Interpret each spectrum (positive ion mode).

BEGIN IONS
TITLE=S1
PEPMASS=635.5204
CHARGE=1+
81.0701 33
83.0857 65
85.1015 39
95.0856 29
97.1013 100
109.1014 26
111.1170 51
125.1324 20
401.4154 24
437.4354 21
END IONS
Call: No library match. No confident formula. Small ions: 125.1324 C9H17+, 111.1170 C8H15+, 109.1014 C8H13+, 97.1013 C7H13+, 95.0856 C7H11+, 85.1015 C6H13+, 83.0857 C6H11+, 81.0701 C6H9+. Elutes at 6.8 min.

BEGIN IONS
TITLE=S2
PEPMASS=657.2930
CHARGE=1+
75.0445 7 C3H7O2+
91.9049 3
140.0682 20
178.9986 100
398.2439 3
563.2630 5
579.2623 15
607.2546 11 C35H35N4O6+ (CH6O2 lost)
639.2829 26 C36H39N4O7+ (H2O lost)
657.2922 72 C36H41N4O8+ (precursor)
END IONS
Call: Tentative composition C36H41N4O8+. Class: Tetrapyrroles and derivatives. Elutes at 6.3 min.
Structure candidates for C36H40N4O8 [M+H]+, most likely first: Cc1c2[nH]c(c1CCC(=O)O)C=c1[nH]c(c(CCC(=O)O)c1C)=Cc1[nH]c(c(CCC(=O)O)c1C)C=c1[nH]c(c(CCC(=O)O)c1C)=C2 0.44 | something else 0.56

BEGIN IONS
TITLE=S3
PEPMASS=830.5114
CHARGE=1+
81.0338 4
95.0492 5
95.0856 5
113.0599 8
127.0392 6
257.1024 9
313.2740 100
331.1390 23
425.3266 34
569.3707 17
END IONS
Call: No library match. No confident formula. Small ions: 127.0392 C6H7O3+, 113.0599 C6H9O2+, 95.0492 C6H7O+. Elutes at 5.5 min.

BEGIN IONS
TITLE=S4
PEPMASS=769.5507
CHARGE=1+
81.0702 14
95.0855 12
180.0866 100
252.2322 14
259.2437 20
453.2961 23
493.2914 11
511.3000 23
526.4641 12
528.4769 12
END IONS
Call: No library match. No confident formula. Small ions: 95.0855 C7H11+, 81.0702 C6H9+. Elutes at 7.7 min.

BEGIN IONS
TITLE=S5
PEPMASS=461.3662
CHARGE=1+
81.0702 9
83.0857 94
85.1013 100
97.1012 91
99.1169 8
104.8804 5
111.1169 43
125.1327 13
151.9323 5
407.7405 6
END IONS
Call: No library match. Candidate ion formulas, none certain: C26H53O4S+ 0.50. If right, neutral C26H52O4S, [M+H]+. Assuming C26H53O4S+: fragments: 125.1327 C9H17+, 111.1169 C8H15+, 99.1169 C7H15+, 97.1012 C7H13+, 85.1013 C6H13+, 83.0857 C6H11+, 81.0702 C6H9+. Elutes at 7.5 min.

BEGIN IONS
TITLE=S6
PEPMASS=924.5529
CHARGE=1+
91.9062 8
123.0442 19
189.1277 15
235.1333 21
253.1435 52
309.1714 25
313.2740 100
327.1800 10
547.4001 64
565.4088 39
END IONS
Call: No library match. No confident formula. Small ions: 123.0442 C7H7O2+. Elutes at 5.5 min.

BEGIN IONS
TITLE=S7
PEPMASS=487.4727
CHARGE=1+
81.0702 88 C6H9+
83.0857 57 C6H11+
95.0856 100 C7H11+
97.1013 80 C7H13+
109.1013 67 C8H13+
111.1170 43 C8H15+
123.1170 36
137.1326 19 C10H17+
415.4291 26 C30H55+ (H8O4 lost)
433.4409 67 C30H57O+ (3 H2O lost)
END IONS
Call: [M+H]+ of C30H62O4; a weak lead is triacontane-1,3,27,29-tetrol, CC(O)CC(O)CCCCCCCCCCCCCCCCCCCCCCCC(O)CCO or something close to it. Class: Fatty Acyls. Elutes at 6.5 min.
Structure candidates for C30H62O4 [M+H]+, most likely first: triacontane-1,3,27,29-tetrol, CC(O)CC(O)CCCCCCCCCCCCCCCCCCCCCCCC(O)CCO 0.14 | something else 0.86

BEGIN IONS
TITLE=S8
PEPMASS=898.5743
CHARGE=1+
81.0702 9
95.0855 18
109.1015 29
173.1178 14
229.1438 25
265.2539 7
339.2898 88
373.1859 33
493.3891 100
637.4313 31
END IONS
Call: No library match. No confident formula. Small ions: 173.1178 C9H17O3+, 109.1015 C8H13+, 95.0855 C7H11+, 81.0702 C6H9+. Elutes at 6.4 min.

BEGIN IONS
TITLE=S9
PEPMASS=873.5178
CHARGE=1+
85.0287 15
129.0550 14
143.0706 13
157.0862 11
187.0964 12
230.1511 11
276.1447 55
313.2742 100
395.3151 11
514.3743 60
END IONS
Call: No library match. No confident formula. Small ions: 157.0862 C8H13O3+, 143.0706 C7H11O3+, 129.0550 C6H9O3+, 85.0287 C4H5O2+. Elutes at 6.7 min.

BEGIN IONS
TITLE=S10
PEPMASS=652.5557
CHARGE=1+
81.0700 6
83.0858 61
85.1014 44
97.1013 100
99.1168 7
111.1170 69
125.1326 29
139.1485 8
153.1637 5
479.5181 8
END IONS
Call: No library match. No confident formula. Small ions: 153.1637 C11H21+, 139.1485 C10H19+, 125.1326 C9H17+, 111.1170 C8H15+, 99.1168 C7H15+, 97.1013 C7H13+, 85.1014 C6H13+, 83.0858 C6H11+, 81.0700 C6H9+. Elutes at 7.2 min.

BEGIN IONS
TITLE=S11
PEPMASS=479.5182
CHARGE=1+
81.0700 18 C6H9+
83.0857 80 C6H11+
85.1014 49 C6H13+
95.0858 10 C7H11+
97.1013 100 C7H13+
111.1170 60 C8H15+
125.1325 32 C9H17+
195.2362 10
320.9656 9
END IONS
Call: Ion C33H67O+, likely [M+H]+ of C33H66O; structure open. Elutes at 6.5 min.

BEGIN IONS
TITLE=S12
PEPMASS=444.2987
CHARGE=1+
76.0397 12
83.0857 5 C6H11+
85.1014 16 C6H13+
89.0598 100 C4H9O2+
97.1013 6 C7H13+
107.0702 4 C4H11O3+
133.0860 37 C6H13O3+
151.0966 89 C6H15O4+
326.2693 10 C19H36NO3+
347.3161 71 C20H43O4+ (H3NO3S lost)
END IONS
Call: Likely 2-[2-(2-tetradecoxyethoxy)ethoxy]ethyl hydrogen sulfate, CCCCCCCCCCCCCCOCCOCCOCCOS(=O)(=O)O or a close isomer (C20H42O7S, [M+NH4]+). Elutes at 5.5 min.
Structure candidates for C20H42O7S [M+NH4]+, most likely first: 2-[2-(2-tetradecoxyethoxy)ethoxy]ethyl hydrogen sulfate, CCCCCCCCCCCCCCOCCOCCOCCOS(=O)(=O)O 0.71 | something else 0.29

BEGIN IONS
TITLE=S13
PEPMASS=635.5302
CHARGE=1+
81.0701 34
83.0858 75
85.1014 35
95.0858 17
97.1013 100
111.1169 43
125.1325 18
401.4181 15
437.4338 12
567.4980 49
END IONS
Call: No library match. No confident formula. Small ions: 125.1325 C9H17+, 111.1169 C8H15+, 97.1013 C7H13+, 95.0858 C7H11+, 85.1014 C6H13+, 83.0858 C6H11+, 81.0701 C6H9+. Elutes at 6.8 min.

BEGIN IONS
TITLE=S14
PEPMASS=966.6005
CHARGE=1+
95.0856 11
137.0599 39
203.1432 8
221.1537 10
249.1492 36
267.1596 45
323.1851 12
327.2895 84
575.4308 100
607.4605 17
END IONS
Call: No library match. No confident formula. Small ions: 95.0856 C7H11+. Elutes at 6.9 min.

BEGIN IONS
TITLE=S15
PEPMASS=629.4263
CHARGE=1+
83.0495 15 C5H7O+
85.1015 14 C6H13+
95.0857 14 C7H11+
109.1013 41 C8H13+
129.0549 13 C6H9O3+
173.1176 17 C9H17O3+
313.2742 100 C19H37O3+
373.1855 34 C18H29O8+
467.3732 39 C28H51O5+
611.4166 14 C34H59O9+ (H2O lost)
END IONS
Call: Tentative composition C34H61O10+. Elutes at 6.3 min.

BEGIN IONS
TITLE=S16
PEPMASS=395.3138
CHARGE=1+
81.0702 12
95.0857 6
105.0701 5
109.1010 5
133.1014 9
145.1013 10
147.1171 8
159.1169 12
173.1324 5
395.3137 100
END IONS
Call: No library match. Candidate ion formulas, none certain: C22H44NaO4+ 0.09. Small ions: 173.1324 C13H17+, 159.1169 C12H15+, 147.1171 C11H15+, 145.1013 C11H13+, 133.1014 C10H13+, 109.1010 C8H13+, 105.0701 C8H9+, 95.0857 C7H11+, 81.0702 C6H9+. Elutes at 6.8 min.

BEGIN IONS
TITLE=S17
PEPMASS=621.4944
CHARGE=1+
81.0701 61 C6H9+
83.0858 49 C6H11+
95.0856 71 C7H11+
97.1013 63 C7H13+
109.1013 53 C8H13+
111.1169 34 C8H15+
123.1170 33
387.3989 47
405.4096 100
423.4203 18 C28H55O2+
END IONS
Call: Ion C34H69O9+, likely [M+H]+ of C34H68O9; structure open. Class: Fatty Acyls. Elutes at 5.6 min.
Structure candidates for C34H68O9 [M+H]+, most likely first: CC(O)CC(O)CCCCCCCCCCCCCCCCCCCCCC(O)CCOC1OC(CO)C(O)C(O)C1O 0.52 | something else 0.48

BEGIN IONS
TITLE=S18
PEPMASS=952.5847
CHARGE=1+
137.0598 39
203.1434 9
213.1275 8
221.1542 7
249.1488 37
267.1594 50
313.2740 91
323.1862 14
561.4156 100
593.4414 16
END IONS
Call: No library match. No confident formula. Elutes at 6.6 min.

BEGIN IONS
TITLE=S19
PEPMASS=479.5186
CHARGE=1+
81.0701 9 C6H9+
83.0858 65 C6H11+
85.1012 37 C6H13+
97.1013 100 C7H13+
111.1170 36 C8H15+
125.1327 14 C9H17+
199.1181 5
325.9415 6
382.0109 5
421.3632 13
END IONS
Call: Ion C33H67O+, likely [M+H]+ of C33H66O; structure open. Elutes at 7.5 min.

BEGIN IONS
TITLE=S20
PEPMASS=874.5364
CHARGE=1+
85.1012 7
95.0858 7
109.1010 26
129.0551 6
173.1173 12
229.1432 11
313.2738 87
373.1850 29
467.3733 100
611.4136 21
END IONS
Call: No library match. No confident formula. Small ions: 173.1173 C9H17O3+, 129.0551 C6H9O3+, 109.1010 C8H13+, 95.0858 C7H11+, 85.1012 C6H13+. Elutes at 5.5 min.

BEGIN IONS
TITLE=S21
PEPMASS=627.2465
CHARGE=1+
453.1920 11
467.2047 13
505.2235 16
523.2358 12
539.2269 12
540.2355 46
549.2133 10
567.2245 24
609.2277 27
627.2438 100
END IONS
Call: Ion C34H35N4O8+, likely [M+H]+ of C34H34N4O8; structure open. Elutes at 5.9 min.

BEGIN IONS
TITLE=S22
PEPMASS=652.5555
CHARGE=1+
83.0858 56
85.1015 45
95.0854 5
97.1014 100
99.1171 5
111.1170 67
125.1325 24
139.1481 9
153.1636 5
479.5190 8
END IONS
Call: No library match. No confident formula. Small ions: 153.1636 C11H21+, 139.1481 C10H19+, 125.1325 C9H17+, 111.1170 C8H15+, 99.1171 C7H15+, 97.1014 C7H13+, 85.1015 C6H13+, 83.0858 C6H11+. Elutes at 6.5 min.

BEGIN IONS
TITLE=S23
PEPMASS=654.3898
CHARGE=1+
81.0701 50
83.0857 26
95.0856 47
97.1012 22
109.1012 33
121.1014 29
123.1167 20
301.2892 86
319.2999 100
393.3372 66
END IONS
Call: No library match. Candidate ion formulas, none certain: C40H52N3O5+ 0.09. Small ions: 109.1012 C8H13+, 97.1012 C7H13+, 95.0856 C7H11+, 83.0857 C6H11+, 81.0701 C6H9+. Elutes at 5.6 min.

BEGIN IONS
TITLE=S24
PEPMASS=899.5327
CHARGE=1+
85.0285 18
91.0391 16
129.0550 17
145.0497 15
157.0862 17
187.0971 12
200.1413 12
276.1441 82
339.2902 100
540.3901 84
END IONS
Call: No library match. No confident formula. Small ions: 157.0862 C8H13O3+, 145.0497 C6H9O4+, 129.0550 C6H9O3+, 91.0391 C3H7O3+, 85.0285 C4H5O2+. Elutes at 6.8 min.

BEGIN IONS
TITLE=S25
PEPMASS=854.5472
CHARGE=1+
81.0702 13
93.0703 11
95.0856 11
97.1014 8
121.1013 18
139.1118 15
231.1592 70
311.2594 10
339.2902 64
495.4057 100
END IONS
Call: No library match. No confident formula. Small ions: 139.1118 C9H15O+, 97.1014 C7H13+, 95.0856 C7H11+, 93.0703 C7H9+, 81.0702 C6H9+. Elutes at 5.5 min.

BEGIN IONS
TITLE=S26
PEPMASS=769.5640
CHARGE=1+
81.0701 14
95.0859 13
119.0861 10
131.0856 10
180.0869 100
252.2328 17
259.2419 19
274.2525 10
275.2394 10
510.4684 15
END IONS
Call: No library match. No confident formula. Small ions: 131.0856 C10H11+, 119.0861 C9H11+, 95.0859 C7H11+, 81.0701 C6H9+. Elutes at 7.7 min.

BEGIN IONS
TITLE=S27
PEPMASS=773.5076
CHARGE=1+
95.0857 15 C7H11+
109.1019 12 C8H13+
137.0599 61 C8H9O2+
185.1330 14 C14H17+
213.1274 15 C15H17O+
249.1484 27 C15H21O3+
267.1594 67 C15H23O4+
313.2738 100 C19H37O3+
561.4160 78 C34H57O6+
593.4421 19 C35H61O7+
END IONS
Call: Tentative composition C41H73O13+. Elutes at 6.7 min.

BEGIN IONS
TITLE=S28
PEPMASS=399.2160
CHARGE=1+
83.0855 5 C6H11+
159.0088 100
199.0737 8
262.9229 8
263.1989 6 C15H28NaO2+
313.1806 64 C15H30NaO3S+ (C4H6O2 lost)
399.2174 67 C19H36NaO5S+ (precursor)
END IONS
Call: Tentative composition C19H36NaO5S+. Elutes at 5.9 min.

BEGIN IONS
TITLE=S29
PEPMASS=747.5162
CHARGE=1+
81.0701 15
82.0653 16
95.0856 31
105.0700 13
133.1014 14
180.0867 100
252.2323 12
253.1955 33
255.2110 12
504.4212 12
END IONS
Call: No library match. Candidate ion formulas, none certain: C42H71N2O9+ 0.35. Small ions: 133.1014 C10H13+, 105.0700 C8H9+, 95.0856 C7H11+, 82.0653 C5H8N+, 81.0701 C6H9+. Elutes at 7.7 min.

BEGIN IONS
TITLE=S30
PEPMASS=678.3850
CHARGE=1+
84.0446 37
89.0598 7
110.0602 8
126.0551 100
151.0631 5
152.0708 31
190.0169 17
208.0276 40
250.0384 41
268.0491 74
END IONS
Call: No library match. No confident formula. Small ions: 152.0708 C8H10NO2+, 126.0551 C6H8NO2+, 110.0602 C6H8NO+, 89.0598 C4H9O2+, 84.0446 C4H6NO+. Elutes at 5.6 min.

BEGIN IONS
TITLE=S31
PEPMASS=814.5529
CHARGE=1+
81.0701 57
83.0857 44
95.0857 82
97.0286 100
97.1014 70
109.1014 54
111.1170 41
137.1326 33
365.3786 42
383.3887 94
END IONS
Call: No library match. No confident formula. Small ions: 137.1326 C10H17+, 111.1170 C8H15+, 109.1014 C8H13+, 97.1014 C7H13+, 97.0286 C5H5O2+, 95.0857 C7H11+, 83.0857 C6H11+, 81.0701 C6H9+. Elutes at 7.2 min.

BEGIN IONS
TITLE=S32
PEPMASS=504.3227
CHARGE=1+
179.1969 2
181.8934 3
263.0471 20 C13H12O4P+
319.1098 41 C17H20O4P+
375.1725 100 C21H28O4P+
412.4626 3
431.2349 50 C25H36O4P+ (C4H11N lost)
442.7473 3
484.6848 3
487.2961 25 C29H44O4P+ (NH3 lost)
END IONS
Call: [M+NH4]+ of C29H43O4P; best candidate, uncertain: CC(C)(C)c1cc2c(c(C(C)(C)C)c1)OP(=O)(O)Oc1c(cc(C(C)(C)C)cc1C(C)(C)C)C2. Elutes at 5.9 min.
Structure candidates for C29H43O4P [M+NH4]+, most likely first: CC(C)(C)c1cc2c(c(C(C)(C)C)c1)OP(=O)(O)Oc1c(cc(C(C)(C)C)cc1C(C)(C)C)C2 0.63 | something else 0.37

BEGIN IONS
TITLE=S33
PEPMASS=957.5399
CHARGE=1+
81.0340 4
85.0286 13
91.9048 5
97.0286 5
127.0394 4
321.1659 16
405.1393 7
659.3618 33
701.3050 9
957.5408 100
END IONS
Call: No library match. No confident formula. Small ions: 127.0394 C6H7O3+, 97.0286 C5H5O2+, 85.0286 C4H5O2+, 81.0340 C5H5O+. Elutes at 6.7 min.

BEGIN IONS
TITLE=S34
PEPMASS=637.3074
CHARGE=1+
83.0494 12 C5H7O+
83.0860 7 C6H11+
147.1170 14 C11H15+
239.0478 8 C11H12O4P+
337.0237 46 C11H15O8P2+
393.0868 17 C15H23O8P2+
469.1180 16 C21H27O8P2+
525.1806 47 C25H35O8P2+
581.2441 100 C29H43O8P2+ (C4H8 lost)
637.3085 29 C33H51O8P2+ (precursor)
END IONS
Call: [M+H]+ of C33H50O8P2; best candidate, uncertain: CC(C)(C)c1ccc(OP2(=O)OCC3(CO2)COP(=O)(Oc2ccc(C(C)(C)C)cc2C(C)(C)C)OC3)c(C(C)(C)C)c1. Elutes at 7.3 min.
Structure candidates for C33H50O8P2 [M+H]+, most likely first: CC(C)(C)c1ccc(OP2(=O)OCC3(CO2)COP(=O)(Oc2ccc(C(C)(C)C)cc2C(C)(C)C)OC3)c(C(C)(C)C)c1 0.64 | something else 0.36

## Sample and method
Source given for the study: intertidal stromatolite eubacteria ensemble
MS platform: Q Exactive
Preparation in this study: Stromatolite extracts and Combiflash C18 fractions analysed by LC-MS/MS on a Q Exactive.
Setting: intertidal pool
Data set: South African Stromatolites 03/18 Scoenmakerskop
